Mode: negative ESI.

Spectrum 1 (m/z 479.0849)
- 151.0028 | 18
- 178.9978 | 15
- 217.0500 | 16 "C12H9O4-"
- 259.0245 | 16 "C13H7O6-"
- 271.0247 | 48
- 287.0198 | 20
- 299.0197 | 42
- 316.0225 | 46 "C15H8O8-•"
- 317.0293 | 26
- 479.0831 | 100 "C21H19O13- (precursor)"
Assignment: [M-H]- of C21H20O13; probably Myricetin-3-O-galactoside, O=c1c(OC2OC(CO)C(O)C(O)C2O)c(-c2cc(O)c(O)c(O)c2)oc2cc(O)cc(O)c12 or a near isomer. Class: Flavonoids. (p = 0.81). Energy setting: 27.5.

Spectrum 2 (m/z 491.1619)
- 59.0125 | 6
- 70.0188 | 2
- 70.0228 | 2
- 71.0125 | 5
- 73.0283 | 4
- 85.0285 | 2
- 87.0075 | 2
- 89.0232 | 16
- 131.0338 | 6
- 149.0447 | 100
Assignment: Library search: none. Formula candidates: C18H27N4O12- (86% of fragment height). Energy setting: 27.5.

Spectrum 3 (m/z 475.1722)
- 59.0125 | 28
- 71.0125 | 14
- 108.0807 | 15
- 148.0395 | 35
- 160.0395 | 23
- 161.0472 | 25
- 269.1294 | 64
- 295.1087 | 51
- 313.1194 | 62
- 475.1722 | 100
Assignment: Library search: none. Formula: undetermined. Precursor loses C6H10O5 to 313.1194, C6H12O6 to 295.1087. Energy setting: 27.5.

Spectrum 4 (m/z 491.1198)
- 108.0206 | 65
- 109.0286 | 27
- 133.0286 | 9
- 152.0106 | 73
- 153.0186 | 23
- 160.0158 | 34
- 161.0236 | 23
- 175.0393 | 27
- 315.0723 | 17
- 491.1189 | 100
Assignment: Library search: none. Formula candidates: C16H23N6O10S- (98% of fragment height). Small ions: 108.0206 C4H2N3O-. Energy setting: 27.5.

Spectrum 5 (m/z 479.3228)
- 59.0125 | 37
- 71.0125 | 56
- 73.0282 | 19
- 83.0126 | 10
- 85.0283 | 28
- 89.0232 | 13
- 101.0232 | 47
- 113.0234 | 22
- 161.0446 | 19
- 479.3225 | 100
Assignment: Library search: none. Formula candidates: C25H43N4O5- (93% of fragment height). Energy setting: 27.5.

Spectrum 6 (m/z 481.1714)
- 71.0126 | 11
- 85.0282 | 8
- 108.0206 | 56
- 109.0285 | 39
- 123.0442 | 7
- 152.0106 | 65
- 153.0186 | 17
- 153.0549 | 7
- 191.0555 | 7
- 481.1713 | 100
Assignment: Tentative composition C23H29O11-. The call may need more than this one scan. Energy setting: 27.5.

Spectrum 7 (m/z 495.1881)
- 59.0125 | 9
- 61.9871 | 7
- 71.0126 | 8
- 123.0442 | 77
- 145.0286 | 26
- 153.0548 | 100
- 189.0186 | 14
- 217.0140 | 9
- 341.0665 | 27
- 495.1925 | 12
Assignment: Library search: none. Formula candidates: C25H27N4O7- (84% of fragment height). Energy setting: 27.5.

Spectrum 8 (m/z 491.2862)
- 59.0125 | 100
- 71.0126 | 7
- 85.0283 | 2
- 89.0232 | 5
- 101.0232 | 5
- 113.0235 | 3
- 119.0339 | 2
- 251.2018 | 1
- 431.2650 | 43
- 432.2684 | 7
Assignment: Tentative composition C24H43O10-. The call may need more than this one scan. Energy setting: 27.5.

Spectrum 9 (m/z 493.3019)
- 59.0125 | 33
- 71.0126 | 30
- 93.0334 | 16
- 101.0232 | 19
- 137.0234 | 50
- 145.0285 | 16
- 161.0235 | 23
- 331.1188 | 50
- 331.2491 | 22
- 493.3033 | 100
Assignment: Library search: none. Formula candidates: C25H41N4O6- (81% of fragment height). Precursor loses C6H10O5 to 331.2491. Energy setting: 27.5.

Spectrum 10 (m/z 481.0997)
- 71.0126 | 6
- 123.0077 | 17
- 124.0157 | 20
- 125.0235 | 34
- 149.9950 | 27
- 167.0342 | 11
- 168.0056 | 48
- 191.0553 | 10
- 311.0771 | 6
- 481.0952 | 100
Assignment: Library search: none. Formula candidates: C22H17N4O9- (100% of fragment height). Energy setting: 27.5.

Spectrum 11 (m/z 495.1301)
- 109.0284 | 15
- 123.0441 | 24
- 153.0549 | 14 "C8H9O3-"
- 177.0186 | 22 "C9H5O4-"
- 189.0187 | 47
- 190.0262 | 16
- 217.0138 | 37
- 219.0294 | 13 "C11H7O5-"
- 341.0664 | 100 "C18H13O7-"
- 495.1290 | 37 "C26H23O10- (precursor)"
Assignment: [M-H]- of C26H24O10; a weak lead is COc1cc(C2CC(=O)Oc3cc(O)c4c(c32)OC(c2ccc(O)c(O)c2)C(O)C4)cc(OC)c1O or something close to it. Class: Flavonoids. (p = 0.51). Energy setting: 27.5.
Possible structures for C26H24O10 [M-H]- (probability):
- COc1cc(C2CC(=O)Oc3cc(O)c4c(c32)OC(c2ccc(O)c(O)c2)C(O)C4)cc(OC)c1O, p=0.35
- something else, p=0.65

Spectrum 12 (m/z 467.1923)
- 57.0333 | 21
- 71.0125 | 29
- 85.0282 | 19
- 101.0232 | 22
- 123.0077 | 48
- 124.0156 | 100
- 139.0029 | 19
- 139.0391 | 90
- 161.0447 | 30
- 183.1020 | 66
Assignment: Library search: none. Formula: undetermined. Energy setting: 27.5.

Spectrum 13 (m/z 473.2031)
- 59.0125 | 63
- 71.0126 | 21
- 101.0233 | 22
- 161.0964 | 23 "C11H13O-"
- 161.1328 | 14 "C12H17-"
- 187.1122 | 35 "C13H15O-"
- 189.0914 | 18 "C12H13O2-"
- 205.1228 | 19 "C13H17O2-"
- 223.0817 | 16 "C8H15O7-"
- 473.2025 | 100 "C22H33O11- (precursor)"
Assignment: C22H33O11-; most likely C22H34O11 as [M-H]-. No structure assigned. (p = 0.81). Energy setting: 27.5.

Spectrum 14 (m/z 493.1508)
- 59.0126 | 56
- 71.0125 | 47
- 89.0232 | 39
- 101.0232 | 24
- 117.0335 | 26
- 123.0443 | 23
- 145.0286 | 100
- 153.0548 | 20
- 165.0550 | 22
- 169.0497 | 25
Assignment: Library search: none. Formula: undetermined. Energy setting: 27.5.

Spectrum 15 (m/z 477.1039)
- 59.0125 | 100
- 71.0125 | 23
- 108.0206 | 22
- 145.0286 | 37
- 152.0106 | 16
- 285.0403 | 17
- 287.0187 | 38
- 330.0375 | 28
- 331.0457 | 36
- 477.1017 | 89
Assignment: Tentative composition C22H21O12-. The call may need more than this one scan. Energy setting: 27.5.

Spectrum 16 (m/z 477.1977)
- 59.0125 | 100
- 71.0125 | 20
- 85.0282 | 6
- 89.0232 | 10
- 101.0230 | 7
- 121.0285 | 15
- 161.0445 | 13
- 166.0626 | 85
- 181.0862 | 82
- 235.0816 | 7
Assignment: Tentative composition C21H33O12-. The call may need more than this one scan. Energy setting: 27.5.

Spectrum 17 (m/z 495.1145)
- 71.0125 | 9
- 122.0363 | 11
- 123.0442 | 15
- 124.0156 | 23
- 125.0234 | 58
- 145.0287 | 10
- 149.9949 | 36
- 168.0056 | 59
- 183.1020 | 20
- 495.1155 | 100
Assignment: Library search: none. Formula candidates: C23H19N4O9- (97% of fragment height). Small ions: 122.0363 C5H4N3O-. Energy setting: 27.5.

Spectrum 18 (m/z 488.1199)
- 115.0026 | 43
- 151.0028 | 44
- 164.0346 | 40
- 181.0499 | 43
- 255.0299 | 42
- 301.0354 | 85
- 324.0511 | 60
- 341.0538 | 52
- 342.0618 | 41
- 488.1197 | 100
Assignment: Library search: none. Formula: undetermined. Precursor loses C6H10O4 to 342.0618. Energy setting: 27.5.

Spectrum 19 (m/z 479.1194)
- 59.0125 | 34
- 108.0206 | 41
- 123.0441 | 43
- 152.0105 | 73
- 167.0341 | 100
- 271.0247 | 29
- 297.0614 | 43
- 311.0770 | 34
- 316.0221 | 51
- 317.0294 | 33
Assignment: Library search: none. Formula: undetermined. Small ions: 108.0206 C4H2N3O-. Energy setting: 27.5.

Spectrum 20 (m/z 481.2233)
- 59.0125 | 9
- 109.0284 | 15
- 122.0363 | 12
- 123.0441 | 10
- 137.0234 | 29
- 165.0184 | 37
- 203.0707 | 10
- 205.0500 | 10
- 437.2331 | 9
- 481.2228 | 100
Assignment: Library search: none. Formula: undetermined. Precursor loses CO2 to 437.2331. Small ions: 122.0363 C5H4N3O-. Energy setting: 27.5.

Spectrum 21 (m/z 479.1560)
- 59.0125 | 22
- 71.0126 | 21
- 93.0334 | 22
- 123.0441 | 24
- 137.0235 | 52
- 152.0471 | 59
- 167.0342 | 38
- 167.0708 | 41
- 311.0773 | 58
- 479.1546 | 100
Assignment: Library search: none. Formula: undetermined. Small ions: 152.0471 C6H6N3O2-. Energy setting: 27.5.

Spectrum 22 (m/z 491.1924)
- 59.0125 | 39
- 71.0125 | 26
- 89.0232 | 19
- 109.0284 | 17
- 313.1081 | 14 "C18H17O5-"
- 341.1392 | 14 "C20H21O5-"
- 344.1263 | 33 "C19H20O6-•"
- 359.1501 | 100 "C20H23O6-"
- 360.1536 | 13
- 491.1927 | 78 "C25H31O10- (precursor)"
Assignment: [M-H]- of C25H32O10; a weak lead is Schizandriside, COc1cc(C2c3cc(O)c(OC)cc3CC(CO)C2COC2OCC(O)C(O)C2O)ccc1O or something close to it. Class: Lignan glycosides. (p = 0.52). Energy setting: 27.5.
Possible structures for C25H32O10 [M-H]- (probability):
- Schizandriside, COc1cc(C2c3cc(O)c(OC)cc3CC(CO)C2COC2OCC(O)C(O)C2O)ccc1O, p=0.20
- Isolariciresinol 9'-O-arabinofuranoside, COc1cc(C2c3cc(O)c(OC)cc3CC(CO)C2COC2OC(CO)C(O)C2O)ccc1O, p=0.06
- something else, p=0.74

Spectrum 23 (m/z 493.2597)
- 123.0076 | 26
- 193.0864 | 19 "C11H13O3-"
- 215.0707 | 23 "C13H11O3-"
- 284.1413 | 17 "C18H20O3-•"
- 299.1654 | 60 "C19H23O3-"
- 311.1288 | 21 "C19H19O4-"
- 434.2462 | 100 "C28H34O4-•"
- 435.2491 | 15
- 449.2698 | 85 "C29H37O4- loss of CO2"
- 450.2727 | 23
Assignment: Tentative composition C30H37O6-. (p = 0.83). Energy setting: 27.5.

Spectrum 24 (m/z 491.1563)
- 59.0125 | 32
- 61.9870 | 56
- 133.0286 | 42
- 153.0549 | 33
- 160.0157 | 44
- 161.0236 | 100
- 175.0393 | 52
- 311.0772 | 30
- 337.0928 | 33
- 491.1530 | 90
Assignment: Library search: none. Formula: undetermined. Energy setting: 27.5.

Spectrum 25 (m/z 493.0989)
- 59.0125 | 15
- 71.0126 | 9
- 285.0402 | 10 "C15H9O6-"
- 287.0196 | 31
- 301.0355 | 9 "C15H9O7-"
- 302.0432 | 14 "C15H10O7-•"
- 330.0376 | 25 "C16H10O8-•"
- 331.0456 | 19 "C16H11O8-"
- 433.2438 | 9
- 493.0987 | 100 "C22H21O13- (precursor)"
Assignment: [M-H]- of C22H22O13; a weak lead is COc1cc(-c2oc3cc(O)c(O)c(O)c3c(=O)c2OC2OC(CO)C(O)C(O)C2O)ccc1O or something close to it. Class: Flavonoids. (p = 0.52). Energy setting: 27.5.

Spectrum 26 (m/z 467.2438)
- 137.0233 | 21
- 149.0235 | 19 "C8H5O3-"
- 165.0184 | 20
- 229.0863 | 43 "C14H13O3-"
- 261.1492 | 26 "C16H21O3-"
- 289.1451 | 38 "C17H21O4-"
- 380.1624 | 19 "C23H24O5-•"
- 421.2379 | 19 "C27H33O4- loss of CH2O2"
- 449.2326 | 93 "C28H33O5- loss of H2O"
- 467.2431 | 100 "C28H35O6- (precursor)"
Assignment: Tentative composition C28H35O6-. (p = 0.87). Energy setting: 27.5.

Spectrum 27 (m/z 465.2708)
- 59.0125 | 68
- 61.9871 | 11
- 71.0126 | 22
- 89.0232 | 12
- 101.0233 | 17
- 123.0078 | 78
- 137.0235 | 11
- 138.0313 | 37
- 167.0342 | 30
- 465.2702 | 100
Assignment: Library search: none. Formula candidates: C23H37N4O6- (86% of fragment height). Small ions: 138.0313 C5H4N3O2-. Energy setting: 27.5.

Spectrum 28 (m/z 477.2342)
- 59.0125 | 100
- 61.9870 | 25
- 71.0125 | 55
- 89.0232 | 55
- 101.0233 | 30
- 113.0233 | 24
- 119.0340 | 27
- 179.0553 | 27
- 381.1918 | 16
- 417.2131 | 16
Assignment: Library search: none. Formula: undetermined. Precursor loses C2H4O2 to 417.2131. Energy setting: 27.5.

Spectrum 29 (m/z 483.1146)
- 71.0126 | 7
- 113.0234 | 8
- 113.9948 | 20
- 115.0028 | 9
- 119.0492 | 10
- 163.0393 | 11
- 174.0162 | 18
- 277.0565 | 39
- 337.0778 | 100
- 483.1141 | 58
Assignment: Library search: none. Formula: undetermined. Energy setting: 27.5.

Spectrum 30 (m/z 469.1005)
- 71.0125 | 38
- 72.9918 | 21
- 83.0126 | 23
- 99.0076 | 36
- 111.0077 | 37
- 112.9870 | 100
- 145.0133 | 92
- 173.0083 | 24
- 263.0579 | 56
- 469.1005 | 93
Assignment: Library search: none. Formula: undetermined. Energy setting: 27.5.

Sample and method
Species named by the depositors: Cinnamomum camphora
Mass spectrometer: Q Exactive
Data set: Reference metabolome of Cinnamomum camphora, several tissues, redundant spectra removed
